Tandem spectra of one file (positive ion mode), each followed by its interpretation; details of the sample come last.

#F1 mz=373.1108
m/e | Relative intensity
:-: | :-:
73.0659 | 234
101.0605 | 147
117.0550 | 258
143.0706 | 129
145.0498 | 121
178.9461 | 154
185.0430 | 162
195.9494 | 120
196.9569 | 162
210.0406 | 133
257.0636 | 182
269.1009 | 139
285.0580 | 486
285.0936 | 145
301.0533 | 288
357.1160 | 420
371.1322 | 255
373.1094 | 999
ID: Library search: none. No confident formula. Small ions: 117.0550 C5H9O3+, 101.0605 C5H9O2+, 73.0659 C4H9O+. Observed at 148 s.

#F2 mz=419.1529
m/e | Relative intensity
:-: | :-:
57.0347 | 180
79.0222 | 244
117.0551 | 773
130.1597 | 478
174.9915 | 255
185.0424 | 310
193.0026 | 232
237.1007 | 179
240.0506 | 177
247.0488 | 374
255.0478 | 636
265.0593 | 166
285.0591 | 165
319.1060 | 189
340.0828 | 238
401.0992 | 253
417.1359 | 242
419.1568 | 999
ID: Best ion formula, uncertain: C16H28NaO11+. Another ion of the same compound would help confirm this. Observed at 144 s.

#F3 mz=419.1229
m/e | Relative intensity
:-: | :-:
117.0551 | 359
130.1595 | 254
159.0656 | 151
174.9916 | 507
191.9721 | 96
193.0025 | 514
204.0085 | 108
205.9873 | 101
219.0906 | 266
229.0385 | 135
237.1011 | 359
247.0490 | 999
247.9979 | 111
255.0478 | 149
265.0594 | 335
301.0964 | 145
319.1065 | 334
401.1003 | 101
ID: Best ion formula, uncertain: C18H20ClN6O4+. Estimated probability 0.53. Observed at 146 s.
Assigned peaks: 117.0551 = C5H9O3+; 159.0656 = C7H11O4+; 174.9916 = C5H4ClN2O3+; 229.0385 = C9H10ClN2O3+; 265.0594 = C10H10ClN6O+; 319.1065 = C14H16ClN6O+

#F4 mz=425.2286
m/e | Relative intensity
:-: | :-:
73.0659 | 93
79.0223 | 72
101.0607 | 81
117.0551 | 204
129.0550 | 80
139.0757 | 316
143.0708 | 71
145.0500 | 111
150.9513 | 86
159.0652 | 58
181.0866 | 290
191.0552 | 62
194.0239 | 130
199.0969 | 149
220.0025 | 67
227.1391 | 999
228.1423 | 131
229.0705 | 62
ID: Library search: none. Tentative formulas, best first: C21H33N2O7+ (84% of fragment height). Small ions: 117.0551 C5H9O3+, 101.0607 C5H9O2+, 73.0659 C4H9O+. Observed at 154 s.

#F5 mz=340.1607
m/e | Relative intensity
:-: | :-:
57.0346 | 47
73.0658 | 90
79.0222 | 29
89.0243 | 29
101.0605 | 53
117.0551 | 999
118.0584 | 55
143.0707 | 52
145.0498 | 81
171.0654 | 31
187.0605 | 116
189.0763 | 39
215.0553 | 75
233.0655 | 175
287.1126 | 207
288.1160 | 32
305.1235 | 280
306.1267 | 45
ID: Best ion formula, uncertain: C13H26NO9+. Another ion of the same compound would help confirm this. Estimated probability 0.57. Observed at 153 s.
Assigned peaks: 57.0346 = C3H5O+; 73.0658 = C4H9O+; 101.0605 = C5H9O2+; 117.0551 = C5H9O3+; 145.0498 = C6H9O4+; 187.0605 = C8H11O5+; 287.1126 = C13H19O7+ (2 H2O + NH3 lost); 305.1235 = C13H21O8+ (H2O + NH3 lost)

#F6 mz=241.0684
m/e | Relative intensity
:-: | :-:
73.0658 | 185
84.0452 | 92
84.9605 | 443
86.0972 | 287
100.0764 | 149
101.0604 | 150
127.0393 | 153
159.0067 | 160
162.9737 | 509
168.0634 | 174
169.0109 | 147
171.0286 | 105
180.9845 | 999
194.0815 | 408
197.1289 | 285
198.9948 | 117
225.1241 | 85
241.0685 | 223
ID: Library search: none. No confident formula. Small ions: 101.0604 C5H9O2+, 84.0452 C4H6NO+, 73.0658 C4H9O+. Observed at 148 s.

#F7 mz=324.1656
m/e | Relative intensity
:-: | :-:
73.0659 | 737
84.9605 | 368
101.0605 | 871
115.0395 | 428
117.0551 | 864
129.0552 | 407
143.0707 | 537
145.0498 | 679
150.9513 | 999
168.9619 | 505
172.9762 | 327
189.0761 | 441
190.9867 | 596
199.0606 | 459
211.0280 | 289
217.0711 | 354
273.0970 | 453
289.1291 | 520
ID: Ion formula C13H26NO8+; adduct and structure open. Estimated probability 0.91. Observed at 150 s.
Assigned peaks: 73.0659 = C4H9O+; 101.0605 = C5H9O2+; 115.0395 = C5H7O3+; 117.0551 = C5H9O3+; 129.0552 = C6H9O3+; 145.0498 = C6H9O4+; 189.0761 = C8H13O5+; 289.1291 = C13H21O7+ (H2O + NH3 lost)

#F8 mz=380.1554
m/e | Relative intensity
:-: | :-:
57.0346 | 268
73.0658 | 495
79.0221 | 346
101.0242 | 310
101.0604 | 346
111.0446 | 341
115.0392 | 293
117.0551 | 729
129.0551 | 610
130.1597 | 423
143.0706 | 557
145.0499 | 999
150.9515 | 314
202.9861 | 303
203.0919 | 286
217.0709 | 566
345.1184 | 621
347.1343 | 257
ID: Best ion formula, uncertain: C15H26NO10+. Estimated probability 0.72. Observed at 144 s.
Assigned peaks: 57.0346 = C3H5O+; 73.0658 = C4H9O+; 101.0242 = C4H5O3+; 101.0604 = C5H9O2+; 111.0446 = C6H7O2+; 115.0392 = C5H7O3+; 117.0551 = C5H9O3+; 129.0551 = C6H9O3+; 145.0499 = C6H9O4+; 203.0919 = C9H15O5+; 217.0709 = C9H13O6+; 345.1184 = C15H21O9+ (H2O + NH3 lost)

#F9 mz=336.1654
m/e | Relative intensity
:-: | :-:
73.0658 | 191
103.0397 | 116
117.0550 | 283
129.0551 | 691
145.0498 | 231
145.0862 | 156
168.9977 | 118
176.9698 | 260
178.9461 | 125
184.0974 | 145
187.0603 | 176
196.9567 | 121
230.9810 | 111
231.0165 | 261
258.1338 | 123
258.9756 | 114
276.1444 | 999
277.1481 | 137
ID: Best ion formula, uncertain: C14H26NO8+. Estimated probability 0.72. Observed at 148 s.
Assigned peaks: 73.0658 = C4H9O+; 103.0397 = C4H7O3+; 117.0550 = C5H9O3+; 129.0551 = C6H9O3+; 145.0498 = C6H9O4+; 145.0862 = C7H13O3+; 168.9977 = C3H5O8+; 184.0974 = C9H14NO3+; 187.0603 = C8H11O5+; 258.1338 = C12H20NO5+ (C2H6O3 lost); 276.1444 = C12H22NO6+ (C2H4O2 lost)

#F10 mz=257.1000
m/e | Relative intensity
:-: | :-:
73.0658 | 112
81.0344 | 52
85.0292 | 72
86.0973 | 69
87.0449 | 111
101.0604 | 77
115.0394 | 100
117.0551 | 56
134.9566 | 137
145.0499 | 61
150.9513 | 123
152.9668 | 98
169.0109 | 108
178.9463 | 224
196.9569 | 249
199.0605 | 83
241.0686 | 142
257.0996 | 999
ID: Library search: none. No confident formula. Small ions: 117.0551 C5H9O3+, 115.0394 C5H7O3+, 101.0604 C5H9O2+, 87.0449 C4H7O2+, 86.0973 C5H12N+, 85.0292 C4H5O2+, 81.0344 C5H5O+, 73.0658 C4H9O+. Often a marker: 86.0973 (leucine or isoleucine immonium); isomers are possible. Observed at 151 s.

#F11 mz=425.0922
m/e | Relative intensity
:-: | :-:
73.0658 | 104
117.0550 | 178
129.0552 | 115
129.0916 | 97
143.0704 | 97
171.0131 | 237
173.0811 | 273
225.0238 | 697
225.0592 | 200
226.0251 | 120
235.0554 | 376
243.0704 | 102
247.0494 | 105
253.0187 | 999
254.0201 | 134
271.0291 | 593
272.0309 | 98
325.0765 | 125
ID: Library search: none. No confident formula. Small ions: 117.0550 C5H9O3+, 73.0658 C4H9O+. Observed at 146 s.

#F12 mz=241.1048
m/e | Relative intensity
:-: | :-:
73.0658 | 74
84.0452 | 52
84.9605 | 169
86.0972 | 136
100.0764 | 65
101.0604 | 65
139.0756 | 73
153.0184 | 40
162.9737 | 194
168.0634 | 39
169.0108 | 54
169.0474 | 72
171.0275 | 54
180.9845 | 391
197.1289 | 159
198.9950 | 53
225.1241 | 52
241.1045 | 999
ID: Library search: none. No confident formula. Small ions: 101.0604 C5H9O2+, 100.0764 C5H10NO+, 73.0658 C4H9O+. Observed at 153 s.

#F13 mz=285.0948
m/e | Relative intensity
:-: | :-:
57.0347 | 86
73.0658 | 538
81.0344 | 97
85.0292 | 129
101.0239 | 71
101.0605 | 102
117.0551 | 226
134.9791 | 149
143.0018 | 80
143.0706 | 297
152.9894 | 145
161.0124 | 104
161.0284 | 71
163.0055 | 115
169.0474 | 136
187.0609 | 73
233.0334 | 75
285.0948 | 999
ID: Likely formula C11H18O7 ([M+Na]+, ion C11H18NaO7+). Another ion of the same compound would help confirm this. Estimated probability 0.81. Observed at 150 s.
Assigned peaks: 57.0347 = C3H5O+; 73.0658 = C4H9O+; 81.0344 = C5H5O+; 85.0292 = C4H5O2+; 101.0239 = C4H5O3+; 101.0605 = C5H9O2+; 117.0551 = C5H9O3+; 169.0474 = C6H10NaO4+; 187.0609 = C8H11O5+ (C3H7NaO2 lost); 285.0948 = C11H18NaO7+ (precursor)

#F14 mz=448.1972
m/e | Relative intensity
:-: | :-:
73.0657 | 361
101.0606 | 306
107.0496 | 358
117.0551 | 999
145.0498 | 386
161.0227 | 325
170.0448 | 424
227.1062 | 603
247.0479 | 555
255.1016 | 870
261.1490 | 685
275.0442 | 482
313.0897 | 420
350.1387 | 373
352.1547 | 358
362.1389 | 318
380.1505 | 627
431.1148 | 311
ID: Best ion formula, uncertain: C23H30NO8+. Estimated probability 0.63. Observed at 151 s.
Assigned peaks: 73.0657 = C4H9O+; 101.0606 = C5H9O2+; 107.0496 = C7H7O+; 117.0551 = C5H9O3+; 145.0498 = C6H9O4+; 170.0448 = C7H8NO4+; 227.1062 = C15H15O2+; 247.0479 = C12H9NO5+•; 255.1016 = C16H15O3+; 261.1490 = C16H21O3+; 275.0442 = C13H9NO6+•; 350.1387 = C21H20NO4+ (C2H10O4 lost); 352.1547 = C21H22NO4+ (C2H8O4 lost); 362.1389 = C22H20NO4+ (CH10O4 lost); 380.1505 = C22H22NO5+ (CH8O3 lost)

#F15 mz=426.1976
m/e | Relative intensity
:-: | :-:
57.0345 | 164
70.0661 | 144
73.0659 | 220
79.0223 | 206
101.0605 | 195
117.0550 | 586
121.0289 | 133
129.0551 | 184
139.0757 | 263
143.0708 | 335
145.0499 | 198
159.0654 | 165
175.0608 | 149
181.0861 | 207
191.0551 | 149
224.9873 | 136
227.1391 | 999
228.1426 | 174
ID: Best ion formula, uncertain: C17H32NO11+. Estimated probability 0.69. Observed at 152 s.
Assigned peaks: 57.0345 = C3H5O+; 73.0659 = C4H9O+; 101.0605 = C5H9O2+; 117.0550 = C5H9O3+; 121.0289 = C7H5O2+; 129.0551 = C6H9O3+; 139.0757 = C8H11O2+; 145.0499 = C6H9O4+; 159.0654 = C7H11O4+; 175.0608 = C7H11O5+; 181.0861 = C10H13O3+; 191.0551 = C7H11O6+; 224.9873 = C5H5O10+

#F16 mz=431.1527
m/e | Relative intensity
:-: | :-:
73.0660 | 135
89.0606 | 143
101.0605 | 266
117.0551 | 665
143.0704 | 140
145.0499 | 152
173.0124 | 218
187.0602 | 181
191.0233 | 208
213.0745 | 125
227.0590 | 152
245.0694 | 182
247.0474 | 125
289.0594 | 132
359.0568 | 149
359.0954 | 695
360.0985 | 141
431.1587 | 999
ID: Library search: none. No confident formula. Small ions: 117.0551 C5H9O3+, 101.0605 C5H9O2+, 89.0606 C4H9O2+, 73.0660 C4H9O+. Often a marker: 89.0606 (polyethylene glycol unit); isomers are possible. Observed at 144 s.

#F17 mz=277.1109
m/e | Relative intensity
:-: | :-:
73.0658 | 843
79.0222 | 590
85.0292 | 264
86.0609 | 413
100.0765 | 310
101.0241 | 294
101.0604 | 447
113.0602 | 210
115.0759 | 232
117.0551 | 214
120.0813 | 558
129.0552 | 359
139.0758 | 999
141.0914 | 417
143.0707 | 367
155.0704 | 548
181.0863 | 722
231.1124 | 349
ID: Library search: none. No confident formula. Small ions: 120.0813 C8H10N+, 117.0551 C5H9O3+, 101.0604 C5H9O2+, 101.0241 C4H5O3+, 86.0609 C4H8NO+, 85.0292 C4H5O2+, 73.0658 C4H9O+. Often a marker: 120.0813 (phenylalanine immonium); isomers are possible. Observed at 150 s.

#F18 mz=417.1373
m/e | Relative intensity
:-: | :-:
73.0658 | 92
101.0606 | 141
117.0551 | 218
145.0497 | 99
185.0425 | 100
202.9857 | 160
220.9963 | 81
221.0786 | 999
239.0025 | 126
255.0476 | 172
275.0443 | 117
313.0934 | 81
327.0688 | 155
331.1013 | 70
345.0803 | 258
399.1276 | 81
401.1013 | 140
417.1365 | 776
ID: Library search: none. No confident formula. Small ions: 117.0551 C5H9O3+, 101.0606 C5H9O2+, 73.0658 C4H9O+. Observed at 152 s.

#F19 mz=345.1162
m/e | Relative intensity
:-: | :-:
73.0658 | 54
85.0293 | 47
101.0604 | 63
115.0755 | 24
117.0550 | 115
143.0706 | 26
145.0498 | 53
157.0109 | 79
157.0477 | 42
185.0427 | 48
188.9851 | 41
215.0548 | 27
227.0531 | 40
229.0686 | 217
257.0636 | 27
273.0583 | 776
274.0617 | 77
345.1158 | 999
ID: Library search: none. Tentative formulas, best first: C13H22NaO9+ (88% of fragment height). Small ions: 117.0550 C5H9O3+, 101.0604 C5H9O2+, 85.0293 C4H5O2+, 73.0658 C4H9O+. Observed at 151 s.

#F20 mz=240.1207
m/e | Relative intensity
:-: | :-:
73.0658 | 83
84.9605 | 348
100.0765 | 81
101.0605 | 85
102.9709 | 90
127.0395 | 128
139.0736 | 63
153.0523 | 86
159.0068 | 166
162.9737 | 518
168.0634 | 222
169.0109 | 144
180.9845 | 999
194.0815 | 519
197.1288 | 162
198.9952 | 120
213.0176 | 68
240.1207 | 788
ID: Ion formula C10H19NNaO4+; adduct and structure open. Another ion of the same compound would help confirm this. Some main peaks are unassigned, so the spectrum may be mixed. Observed at 148 s.

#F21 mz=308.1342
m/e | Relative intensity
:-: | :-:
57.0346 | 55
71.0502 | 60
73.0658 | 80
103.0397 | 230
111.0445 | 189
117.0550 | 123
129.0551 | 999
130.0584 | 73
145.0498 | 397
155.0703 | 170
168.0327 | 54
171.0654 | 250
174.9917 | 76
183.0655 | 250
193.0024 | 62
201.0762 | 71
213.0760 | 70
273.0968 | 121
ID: Likely formula C12H18O8 ([M+NH4]+, ion C12H22NO8+). Estimated probability 0.76. Observed at 147 s.
Assigned peaks: 57.0346 = C3H5O+; 71.0502 = C4H7O+; 73.0658 = C4H9O+; 103.0397 = C4H7O3+; 111.0445 = C6H7O2+; 117.0550 = C5H9O3+; 129.0551 = C6H9O3+; 145.0498 = C6H9O4+; 155.0703 = C8H11O3+; 171.0654 = C8H11O4+; 183.0655 = C9H11O4+; 201.0762 = C9H13O5+; 213.0760 = C10H13O5+ (C2H9NO3 lost); 273.0968 = C12H17O7+ (H2O + NH3 lost)

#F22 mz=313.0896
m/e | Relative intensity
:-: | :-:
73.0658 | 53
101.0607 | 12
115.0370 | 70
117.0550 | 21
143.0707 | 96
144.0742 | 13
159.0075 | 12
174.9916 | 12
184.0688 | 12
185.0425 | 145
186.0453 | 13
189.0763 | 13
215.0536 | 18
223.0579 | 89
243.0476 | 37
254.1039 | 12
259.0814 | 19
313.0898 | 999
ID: Best ion formula, uncertain: C12H18NaO8+. Estimated probability 0.65. Observed at 147 s.
Assigned peaks: 73.0658 = C4H9O+; 101.0607 = C5H9O2+; 115.0370 = C3H8NaO3+; 117.0550 = C5H9O3+; 185.0425 = C6H10NaO5+; 189.0763 = C8H13O5+; 215.0536 = C7H12NaO6+ (C5H6O2 lost); 223.0579 = C9H12NaO5+ (C3H6O3 lost); 243.0476 = C8H12NaO7+ (C4H6O lost); 313.0898 = C12H18NaO8+ (precursor)

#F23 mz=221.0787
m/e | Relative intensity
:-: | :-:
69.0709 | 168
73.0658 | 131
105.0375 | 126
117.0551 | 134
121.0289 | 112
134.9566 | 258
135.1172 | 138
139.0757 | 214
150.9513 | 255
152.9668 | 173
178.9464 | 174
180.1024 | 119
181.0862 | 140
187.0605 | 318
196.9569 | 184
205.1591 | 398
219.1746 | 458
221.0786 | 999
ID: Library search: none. No confident formula. Small ions: 117.0551 C5H9O3+, 73.0658 C4H9O+, 69.0709 C5H9+. Observed at 149 s.

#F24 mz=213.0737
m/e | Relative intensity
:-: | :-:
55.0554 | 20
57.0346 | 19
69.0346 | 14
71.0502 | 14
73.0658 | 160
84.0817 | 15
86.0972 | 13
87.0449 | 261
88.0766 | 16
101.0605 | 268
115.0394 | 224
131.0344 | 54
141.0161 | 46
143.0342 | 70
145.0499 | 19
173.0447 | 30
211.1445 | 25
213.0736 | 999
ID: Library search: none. Tentative formulas, best first: C8H14NaO5+ (85% of fragment height). Small ions: 115.0394 C5H7O3+, 101.0605 C5H9O2+, 87.0449 C4H7O2+, 73.0658 C4H9O+, 71.0502 C4H7O+, 69.0346 C4H5O+, 57.0346 C3H5O+, 55.0554 C4H7+. Observed at 145 s.

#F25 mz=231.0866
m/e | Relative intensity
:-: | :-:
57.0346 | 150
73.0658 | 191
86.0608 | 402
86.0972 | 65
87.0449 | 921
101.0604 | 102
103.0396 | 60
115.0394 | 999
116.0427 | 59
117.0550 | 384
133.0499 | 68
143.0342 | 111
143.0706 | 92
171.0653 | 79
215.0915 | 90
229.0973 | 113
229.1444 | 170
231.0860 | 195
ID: Best ion formula, uncertain: C10H15O6+. Another ion of the same compound would help confirm this. Estimated probability 0.51. Observed at 152 s.
Assigned peaks: 57.0346 = C3H5O+; 73.0658 = C4H9O+; 87.0449 = C4H7O2+; 101.0604 = C5H9O2+; 103.0396 = C4H7O3+; 115.0394 = C5H7O3+; 117.0550 = C5H9O3+; 133.0499 = C5H9O4+ (C5H6O2 lost); 143.0342 = C6H7O4+ (C4H8O2 lost); 171.0653 = C8H11O4+ (C2H4O2 lost); 231.0860 = C10H15O6+ (precursor)

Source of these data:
Organism or sample type: Fusarium fujikuroi
MS platform: Q Exactive
Study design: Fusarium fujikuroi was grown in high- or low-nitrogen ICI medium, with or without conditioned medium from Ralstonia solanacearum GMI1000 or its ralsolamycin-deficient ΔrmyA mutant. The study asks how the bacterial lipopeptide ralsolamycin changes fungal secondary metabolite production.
Medium: high-nitrogen ICI medium (60 mM NH4NO3)
Treatment: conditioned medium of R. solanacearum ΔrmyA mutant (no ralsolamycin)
Material: culture extract
Study: Fusarium
